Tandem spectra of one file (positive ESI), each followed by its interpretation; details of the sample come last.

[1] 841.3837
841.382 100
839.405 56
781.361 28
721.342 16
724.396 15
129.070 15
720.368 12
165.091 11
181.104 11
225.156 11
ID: Ion formula probably C39H62NaO18+. This ion alone may not settle the call. It comes off at 360 s.

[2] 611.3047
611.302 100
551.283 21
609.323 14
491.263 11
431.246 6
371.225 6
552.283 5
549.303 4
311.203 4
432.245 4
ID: Ion formula probably C29H48NaO12+. This scan alone may not settle the call. It comes off at 356 s.
Peak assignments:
  611.302 = precursor
  551.283 = C27H44NaO10+ loss of C2H4O2
  549.303 = C28H46NaO9+ loss of CH2O3
  432.245 = C23H37NaO6+•
  431.246 = C18H39O11+
  371.225 = C16H35O9+

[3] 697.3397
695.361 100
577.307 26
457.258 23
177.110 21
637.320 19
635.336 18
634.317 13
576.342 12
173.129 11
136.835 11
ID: Ion formula probably C33H54NaO14+. This scan alone may not settle the call. It comes off at 356 s.

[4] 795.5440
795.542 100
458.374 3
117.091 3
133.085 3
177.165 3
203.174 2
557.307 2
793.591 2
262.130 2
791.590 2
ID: Ion formula probably C39H80NaO14+. This ion alone may not settle the call. It comes off at 347 s.

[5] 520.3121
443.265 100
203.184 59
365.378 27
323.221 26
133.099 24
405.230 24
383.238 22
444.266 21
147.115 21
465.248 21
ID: Ion formula probably C25H46NO10+. This scan alone may not settle the call. Much of the strong signal is not assigned to this ion. It comes off at 349 s.

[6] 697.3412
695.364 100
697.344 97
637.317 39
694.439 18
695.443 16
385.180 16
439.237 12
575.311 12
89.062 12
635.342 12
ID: Ion formula probably C33H54NaO14+. This scan alone may not settle the call. It comes off at 355 s.

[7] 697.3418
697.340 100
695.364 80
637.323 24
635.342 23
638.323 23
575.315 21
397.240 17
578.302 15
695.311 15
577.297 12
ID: Ion formula probably C33H54NaO14+. This scan alone may not settle the call. It comes off at 360 s.
Peak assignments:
  697.340 = precursor
  638.323 = C31H51NaO12+•
  637.323 = C33H49O12+ loss of H5NaO2
  635.342 = C32H52NaO11+ loss of CH2O3
  578.302 = C29H47NaO10+•
  575.315 = C30H48NaO9+
  397.240 = C18H37O9+

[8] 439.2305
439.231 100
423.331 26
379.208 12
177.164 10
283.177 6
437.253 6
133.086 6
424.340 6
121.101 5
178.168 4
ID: C21H36NaO8+; most likely C21H36O8 as [M+Na]+. No structure assigned. It comes off at 353 s.

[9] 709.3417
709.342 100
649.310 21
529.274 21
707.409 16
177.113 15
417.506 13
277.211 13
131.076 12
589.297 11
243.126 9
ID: Ion formula probably C34H54NaO14+. This scan alone may not settle the call. It comes off at 357 s.

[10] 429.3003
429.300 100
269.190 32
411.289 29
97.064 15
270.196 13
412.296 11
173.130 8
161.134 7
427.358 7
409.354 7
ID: Composition C27H41O4+; not identified further. It comes off at 360 s.

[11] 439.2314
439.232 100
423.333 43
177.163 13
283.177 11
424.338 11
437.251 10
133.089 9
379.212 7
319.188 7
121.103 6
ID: Ion formula probably C21H36NaO8+. This scan alone may not settle the call. It comes off at 353 s.

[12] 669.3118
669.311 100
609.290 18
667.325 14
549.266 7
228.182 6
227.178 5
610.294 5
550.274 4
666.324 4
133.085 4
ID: Ion formula probably C31H50NaO14+. This scan alone may not settle the call. It comes off at 344 s.

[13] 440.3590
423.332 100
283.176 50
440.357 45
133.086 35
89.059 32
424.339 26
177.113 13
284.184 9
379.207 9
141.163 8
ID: C22H50NO7+; most likely C22H46O7 as [M+NH4]+. No structure assigned. Likely class: Organooxygen compounds. This scan alone may not settle the call. It comes off at 351 s.
Peak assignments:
  440.357 = precursor
  423.332 = C22H47O7+ loss of NH3
  283.176 = C12H27O7+
  141.163 = C10H21+
  133.086 = C6H13O3+
  89.059 = C4H9O2+
Possible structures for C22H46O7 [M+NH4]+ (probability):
  CCCCCCCCCCOCCOCCOCCOCCOCCOCCO: 0.37
  CCCCCCCCC(C)OCCOCCOCCOCCOCCOCCO (in silico): 0.04
  CCCCCC(CCC)COCCOCCOCCOCCOCCOCCO: 0.04
  other: 0.55

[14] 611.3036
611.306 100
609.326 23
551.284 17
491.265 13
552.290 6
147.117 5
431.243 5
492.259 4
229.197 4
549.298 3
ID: Ion formula probably C29H48NaO12+. This scan alone may not settle the call. It comes off at 354 s.
Peak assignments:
  611.306 = precursor
  491.265 = C27H39O8+
  147.117 = C11H15+

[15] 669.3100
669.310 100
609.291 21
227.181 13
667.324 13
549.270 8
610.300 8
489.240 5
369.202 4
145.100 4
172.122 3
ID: Ion formula probably C31H50NaO14+. This scan alone may not settle the call. It comes off at 344 s.
Peak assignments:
  669.310 = precursor
  610.300 = C31H46O12+•
  549.270 = C29H41O10+
  369.202 = C21H30NaO4+

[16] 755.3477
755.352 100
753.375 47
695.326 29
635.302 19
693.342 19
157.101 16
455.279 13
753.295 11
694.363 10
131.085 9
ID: Mass differences fit C2H4O2 to 695.326. Small ions: 157.101 C12H13+, 131.085 C10H11+. It comes off at 343 s.

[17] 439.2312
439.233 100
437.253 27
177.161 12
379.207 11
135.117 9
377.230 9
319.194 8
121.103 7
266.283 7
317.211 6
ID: Small ions: 135.117 C10H15+. It comes off at 355 s.

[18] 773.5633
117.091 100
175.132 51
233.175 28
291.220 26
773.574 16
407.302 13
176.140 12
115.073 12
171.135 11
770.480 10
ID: C39H81O14+; most likely C39H80O14 as [M+H]+. No structure assigned. It comes off at 347 s.
Peak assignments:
  407.302 = C21H43O7+
  233.175 = C12H25O4+
  175.132 = C9H19O3+
  117.091 = C6H13O2+
Possible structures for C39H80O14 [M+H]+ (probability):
  CC(O)COC(C)COC(C)COC(C)COC(C)COC(C)COC(C)COC(C)COC(C)COC(C)COC(C)COC(C)COC(C)CO: 0.38
  other: 0.62

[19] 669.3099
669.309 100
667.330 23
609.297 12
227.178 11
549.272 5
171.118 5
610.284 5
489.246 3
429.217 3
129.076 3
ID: Ion formula probably C31H50NaO14+. This scan alone may not settle the call. It comes off at 342 s.

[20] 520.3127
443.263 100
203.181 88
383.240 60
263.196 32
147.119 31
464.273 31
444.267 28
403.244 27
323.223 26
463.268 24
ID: Ion formula probably C25H46NO10+. This scan alone may not settle the call. It comes off at 349 s.

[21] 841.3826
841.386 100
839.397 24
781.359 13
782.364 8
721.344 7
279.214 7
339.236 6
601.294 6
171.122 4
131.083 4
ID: Ion formula probably C39H62NaO18+. This ion alone may not settle the call. It comes off at 358 s.
Peak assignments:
  841.386 = precursor
  782.364 = C37H59NaO16+•
  781.359 = C37H58NaO16+ loss of C2H4O2
  721.344 = C37H53O14+
  601.294 = C31H46NaO10+
  339.236 = C16H35O7+

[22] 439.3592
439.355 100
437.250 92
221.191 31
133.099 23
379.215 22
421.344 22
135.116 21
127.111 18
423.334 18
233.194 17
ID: Composition C30H47O2+; not identified further. This scan alone may not settle the call. It comes off at 346 s.

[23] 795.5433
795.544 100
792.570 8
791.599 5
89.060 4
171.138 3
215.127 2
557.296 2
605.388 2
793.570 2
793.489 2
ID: Ion formula probably C39H80NaO14+. This ion alone may not settle the call. It comes off at 348 s.

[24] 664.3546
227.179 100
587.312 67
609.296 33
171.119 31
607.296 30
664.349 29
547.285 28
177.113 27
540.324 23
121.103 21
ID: Ion formula probably C31H54NO14+. This scan alone may not settle the call. It comes off at 343 s.
Peak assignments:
  664.349 = precursor
  609.296 = C27H47NO14+•
  607.296 = C28H47O14+ loss of C3H7N
  227.179 = C17H23+

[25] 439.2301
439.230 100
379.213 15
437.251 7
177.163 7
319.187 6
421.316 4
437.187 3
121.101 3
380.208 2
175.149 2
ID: Ion formula probably C21H36NaO8+. It comes off at 341 s.
Peak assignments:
  439.230 = precursor
  379.213 = C21H31O6+ loss of H5NaO2
  319.187 = C17H28NaO4+
  177.163 = C13H21+
  121.101 = C9H13+

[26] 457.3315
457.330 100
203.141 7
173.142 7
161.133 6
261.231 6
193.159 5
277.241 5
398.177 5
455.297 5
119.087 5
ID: Ion formula probably C29H45O4+. This scan alone may not settle the call. It comes off at 354 s.

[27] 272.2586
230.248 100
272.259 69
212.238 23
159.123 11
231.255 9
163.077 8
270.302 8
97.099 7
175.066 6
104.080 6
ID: Composition C16H34NO2+; not identified further. This scan alone may not settle the call. It comes off at 358 s.
Peak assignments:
  272.259 = precursor
  230.248 = C14H32NO+ loss of C2H2O

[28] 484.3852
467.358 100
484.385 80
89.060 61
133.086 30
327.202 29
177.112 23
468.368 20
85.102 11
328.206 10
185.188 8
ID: [M+NH4]+ of C24H50O8; a weak lead is CCCCCCCCCCOCCOCCOCCOCCOCCOCCOCCO or something close to it. It comes off at 352 s.
Peak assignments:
  484.385 = precursor
  467.358 = C24H51O8+ loss of NH3
  327.202 = C14H31O8+
  185.188 = C12H25O+
  177.112 = C8H17O4+
  133.086 = C6H13O3+
  89.060 = C4H9O2+
Possible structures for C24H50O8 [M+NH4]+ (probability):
  CCCCCCCCCCOCCOCCOCCOCCOCCOCCOCCO: 0.56
  CC(C)CCCCCCCOCCOCCOCCOCCOCCOCCOCCO: 0.06
  other: 0.38

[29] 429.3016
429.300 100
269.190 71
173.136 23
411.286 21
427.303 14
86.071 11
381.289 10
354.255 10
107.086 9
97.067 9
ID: Ion formula probably C27H41O4+. This scan alone may not settle the call. It comes off at 359 s.

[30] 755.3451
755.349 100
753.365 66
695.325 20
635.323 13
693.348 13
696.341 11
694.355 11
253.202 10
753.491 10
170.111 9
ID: Ion formula probably C35H56NaO16+. This ion alone may not settle the call. It comes off at 344 s.

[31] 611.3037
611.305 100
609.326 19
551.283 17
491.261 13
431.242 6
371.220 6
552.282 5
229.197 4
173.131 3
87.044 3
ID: Ion formula probably C29H48NaO12+. This scan alone may not settle the call. It comes off at 355 s.
Peak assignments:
  611.305 = precursor
  371.220 = C21H32NaO4+
  173.131 = C13H17+
  87.044 = C4H7O2+

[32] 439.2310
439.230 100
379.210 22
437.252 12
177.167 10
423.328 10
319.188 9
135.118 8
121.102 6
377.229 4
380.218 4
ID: Ion formula probably C21H36NaO8+. This scan alone may not settle the call. It comes off at 354 s.
Peak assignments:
  439.230 = precursor
  379.210 = C19H32NaO6+ loss of C2H4O2
  377.229 = C20H34NaO5+ loss of CH2O3
  319.188 = C17H28NaO4+
  121.102 = C9H13+

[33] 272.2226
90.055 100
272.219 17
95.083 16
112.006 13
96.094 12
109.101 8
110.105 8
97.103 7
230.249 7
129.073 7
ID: [M+H]+ of C15H29NO3; a weak lead is 2-(dodecanoylamino)propanoic acid, CCCCCCCCCCCC(=O)NC(C)C(=O)O or something close to it. Likely class: Carboxylic acids and derivatives. It comes off at 341 s.
Peak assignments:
  272.219 = precursor
  109.101 = C8H13+
  90.055 = C3H8NO2+
Possible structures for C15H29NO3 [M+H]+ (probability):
  2-(dodecanoylamino)propanoic acid, CCCCCCCCCCCC(=O)NC(C)C(=O)O: 0.57
  N-Dodecanoyl-N-methylglycine, CCCCCCCCCCCC(=O)N(C)CC(=O)O: 0.09
  other: 0.34

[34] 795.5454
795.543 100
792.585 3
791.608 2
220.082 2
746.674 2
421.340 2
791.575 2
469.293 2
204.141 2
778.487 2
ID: Ion formula probably C39H80NaO14+. This ion alone may not settle the call. It comes off at 347 s.

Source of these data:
Species: Homo sapiens
Mass spectrometer: maXis impact HD
Study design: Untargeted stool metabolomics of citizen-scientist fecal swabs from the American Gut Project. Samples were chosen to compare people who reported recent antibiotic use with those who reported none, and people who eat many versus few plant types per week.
Material: stool (fecal swab)
Method: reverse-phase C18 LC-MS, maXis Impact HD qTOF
Extract: 90% ethanol-water
Dataset: American Gut Phase 1 - Metabolomics
